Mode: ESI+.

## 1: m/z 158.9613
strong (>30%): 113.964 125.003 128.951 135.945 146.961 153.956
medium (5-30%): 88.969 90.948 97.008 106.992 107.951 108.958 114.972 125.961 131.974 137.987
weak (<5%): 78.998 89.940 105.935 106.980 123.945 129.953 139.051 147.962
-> Reads as inorganic or metal-containing ion. Elutes at 1.3 min.

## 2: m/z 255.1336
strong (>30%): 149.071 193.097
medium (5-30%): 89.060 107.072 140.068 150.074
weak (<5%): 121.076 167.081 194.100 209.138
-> [M+H]+ of C12H18N2O4; a weak lead is Cc1ccc(NC(=O)OCCOCCO)cc1N or something close to it. Class: Benzene and substituted derivatives. Elutes at 1.4 min.
Possible structures for C12H18N2O4 [M+H]+ (probability): Cc1ccc(NC(=O)OCCOCCO)cc1N (39%); Cc1ccc(N)cc1NC(=O)OCCOCCO (21%); Cc1c(N)cccc1NC(=O)OCCOCCO (15%); not listed (25%)
Peak formulas, by exact mass: 89.060 C4H9O2+; 121.076 C7H9N2+; 149.071 C8H9N2O+; 167.081 C8H11N2O2+; 193.097 C10H13N2O2+

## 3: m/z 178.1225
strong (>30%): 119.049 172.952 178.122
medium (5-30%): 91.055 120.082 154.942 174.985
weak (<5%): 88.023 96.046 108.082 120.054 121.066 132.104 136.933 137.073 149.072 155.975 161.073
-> Composition C11H16NO+; not identified further. Elutes at 1.4 min.

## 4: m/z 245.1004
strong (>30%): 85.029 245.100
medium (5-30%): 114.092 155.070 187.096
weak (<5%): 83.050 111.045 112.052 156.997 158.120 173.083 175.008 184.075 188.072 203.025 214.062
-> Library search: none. Candidate ion formulas, none certain: C10H14N4NaO2+ (score 0.11, explains 62%). By mass alone: 114.092 C6H12NO+. Elutes at 1.4 min.

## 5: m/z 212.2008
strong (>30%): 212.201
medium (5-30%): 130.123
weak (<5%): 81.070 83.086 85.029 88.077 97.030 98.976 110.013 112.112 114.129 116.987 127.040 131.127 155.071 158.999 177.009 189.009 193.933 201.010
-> C13H26NO+; most likely C13H25NO as [M+H]+. No structure assigned. Elutes at 1.4 min.
Possible structures for C13H25NO [M+H]+ (probability): N-cyclohexyl-N,4-dimethylpentanamide, CC(C)CCC(=O)N(C)C1CCCCC1 (11%); not listed (89%)
Peak formulas, by exact mass: 81.070 C6H9+; 83.086 C6H11+; 112.112 C7H14N+; 130.123 C7H16NO+; 212.201 C13H26NO+ precursor

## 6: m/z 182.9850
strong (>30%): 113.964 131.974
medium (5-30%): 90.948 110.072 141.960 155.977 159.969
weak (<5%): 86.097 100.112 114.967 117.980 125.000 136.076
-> Reads as inorganic or metal-containing ion. Elutes at 1.4 min.

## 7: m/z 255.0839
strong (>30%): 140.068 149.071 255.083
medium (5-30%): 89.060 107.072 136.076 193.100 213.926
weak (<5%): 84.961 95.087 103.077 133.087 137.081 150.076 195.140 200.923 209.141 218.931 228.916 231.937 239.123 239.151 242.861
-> Best ion formula, uncertain: C10H16NaO6+. Another ion of the same compound would help confirm this. Some main peaks are unassigned, so the spectrum may be mixed. Elutes at 1.5 min.

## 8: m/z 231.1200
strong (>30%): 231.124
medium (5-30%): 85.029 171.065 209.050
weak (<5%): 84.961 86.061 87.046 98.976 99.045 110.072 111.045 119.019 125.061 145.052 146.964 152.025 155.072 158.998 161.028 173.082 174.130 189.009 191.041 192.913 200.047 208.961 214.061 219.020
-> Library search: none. Formula: undetermined. Elutes at 1.5 min.

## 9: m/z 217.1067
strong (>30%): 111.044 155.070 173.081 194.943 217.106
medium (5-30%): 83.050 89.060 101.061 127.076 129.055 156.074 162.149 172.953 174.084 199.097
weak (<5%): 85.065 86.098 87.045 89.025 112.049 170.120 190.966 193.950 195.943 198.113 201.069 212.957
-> Tentatively Lactone G (AA-DEG), O=C1CCCCC(=O)OCCOCCO1 (C10H16O5, [M+H]+). Elutes at 1.5 min.
Possible structures for C10H16O5 [M+H]+ (probability): Lactone G (AA-DEG), O=C1CCCCC(=O)OCCOCCO1 (62%); not listed (38%)
Peak formulas, by exact mass: 83.050 C5H7O+; 85.065 C5H9O+; 89.060 C4H9O2+; 111.044 C6H7O2+; 127.076 C7H11O2+; 129.055 C6H9O3+; 199.097 C10H15O4+; 217.106 C10H17O5+ precursor

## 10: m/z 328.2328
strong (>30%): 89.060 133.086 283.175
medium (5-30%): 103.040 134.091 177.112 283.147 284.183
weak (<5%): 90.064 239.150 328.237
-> Tentatively CCOCCOCCOCCOCCOCCOCCO (C14H30O7, [M+NH4]+). Class: Organooxygen compounds. Elutes at 1.5 min.
Possible structures for C14H30O7 [M+NH4]+ (probability): CCOCCOCCOCCOCCOCCOCCO (62%); not listed (38%)
Peak formulas, by exact mass: 89.060 C4H9O2+; 177.112 C8H17O4+; 239.150 C10H23O6+; 283.175 C12H27O7+; 328.237 C14H34NO7+ precursor

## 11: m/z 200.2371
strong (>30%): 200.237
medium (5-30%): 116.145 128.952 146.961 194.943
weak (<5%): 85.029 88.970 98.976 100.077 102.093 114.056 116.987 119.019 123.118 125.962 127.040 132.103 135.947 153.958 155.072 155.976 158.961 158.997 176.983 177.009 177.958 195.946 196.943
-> Best ion formula, uncertain: C13H30N+. A better scan would help confirm this. Elutes at 1.5 min.

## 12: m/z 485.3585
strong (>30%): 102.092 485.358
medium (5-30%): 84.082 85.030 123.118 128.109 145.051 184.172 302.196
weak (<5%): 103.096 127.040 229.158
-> C26H49N2O6+; most likely C26H48N2O6 as [M+H]+. No structure assigned. A better scan would help confirm this. Elutes at 1.5 min.
Possible structures for C26H48N2O6 [M+H]+ (probability): CC1(C)CC(OC(=O)CCC(=O)OC2CC(C)(C)N(CCO)C(C)(C)C2)CC(C)(C)N1CCO (40%); CC(O)N1C(C)(C)CC(OC(=O)CCC(=O)OC2CC(C)(C)N(C(C)O)C(C)(C)C2)CC1(C)C (15%); CCON1C(C)(C)CC(OC(=O)CCC(=O)OC2CC(C)(C)N(OCC)C(C)(C)C2)CC1(C)C (12%); CC1(C)CC(C(CC(=O)O)(C(=O)O)C2CC(C)(C)N(CCO)C(C)(C)C2)CC(C)(C)N1CCO (4%); not listed (29%)
Peak formulas, by exact mass: 102.092 C5H12NO+; 229.158 C16H21O+; 302.196 C15H28NO5+; 485.358 C26H49N2O6+ precursor

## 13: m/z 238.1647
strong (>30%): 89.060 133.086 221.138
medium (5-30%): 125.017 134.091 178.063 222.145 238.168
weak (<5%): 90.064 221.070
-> Tentatively 15-Crown-5, C1COCCOCCOCCOCCO1 (C10H20O5, [M+NH4]+). Class: Organooxygen compounds. Elutes at 1.5 min.
Possible structures (probability): 15-Crown-5, C1COCCOCCOCCOCCO1 as [M+NH4]+ (59%); 2-[2-[2-[2-(2-aminoethoxy)ethoxy]ethoxy]ethoxy]ethanol, NCCOCCOCCOCCOCCO as [M+H]+ (5%); not listed (36%)
Peak formulas, by exact mass: 89.060 C4H9O2+; 221.138 C10H21O5+; 238.168 C10H24NO5+ precursor

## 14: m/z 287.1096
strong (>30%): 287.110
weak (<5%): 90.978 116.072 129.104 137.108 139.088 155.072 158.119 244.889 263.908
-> Reads as inorganic or metal-containing ion. A better scan would help confirm this. Elutes at 1.5 min.

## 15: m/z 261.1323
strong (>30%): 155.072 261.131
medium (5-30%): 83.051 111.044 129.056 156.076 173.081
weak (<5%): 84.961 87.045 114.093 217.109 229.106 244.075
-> Reads as magnesium adduct ion (MgC12H19N3O2+). Elutes at 1.5 min.

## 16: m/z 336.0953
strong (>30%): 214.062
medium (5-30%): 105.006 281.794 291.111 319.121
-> Best ion formula, uncertain: C16H15N3NaO4+. Elutes at 1.6 min.
Possible structures for C16H15N3O4 [M+Na]+ (probability): Mitonafide, CN(C)CCN1C(=O)c2cccc3cc([N+](=O)[O-])cc(c23)C1=O (13%); not listed (87%)
Peak formulas, by exact mass: 105.006 C3H2N2NaO+; 214.062 C11H8N3O2+

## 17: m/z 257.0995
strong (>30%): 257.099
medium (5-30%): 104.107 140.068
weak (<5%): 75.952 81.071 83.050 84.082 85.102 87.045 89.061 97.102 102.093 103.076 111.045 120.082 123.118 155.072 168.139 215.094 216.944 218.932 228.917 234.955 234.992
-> Composition C10H18NaO6+; not identified further. Another ion of the same compound would help confirm this. Elutes at 1.6 min.

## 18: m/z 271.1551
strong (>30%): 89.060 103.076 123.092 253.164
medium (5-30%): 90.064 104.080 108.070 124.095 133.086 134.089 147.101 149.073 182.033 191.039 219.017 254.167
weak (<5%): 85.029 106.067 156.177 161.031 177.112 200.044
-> Best ion formula, uncertain: C15H19N4O+. A better scan would help confirm this. Some main peaks are unassigned, so the spectrum may be mixed. Elutes at 1.7 min.

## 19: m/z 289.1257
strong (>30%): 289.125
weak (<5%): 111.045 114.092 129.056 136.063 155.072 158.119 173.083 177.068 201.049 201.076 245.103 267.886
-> Best ion formula, uncertain: C11H22NaO7+. Another ion of the same compound would help confirm this. Elutes at 1.7 min.

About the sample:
Sample origin: Homo sapiens
Instrument: Q Exactive
Preparation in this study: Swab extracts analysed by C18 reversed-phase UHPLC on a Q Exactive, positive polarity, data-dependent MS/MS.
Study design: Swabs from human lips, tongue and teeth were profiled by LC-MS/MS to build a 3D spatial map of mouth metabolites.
Material: mouth swab
Method: C18 RP-UHPLC, Q Exactive, positive mode
Study: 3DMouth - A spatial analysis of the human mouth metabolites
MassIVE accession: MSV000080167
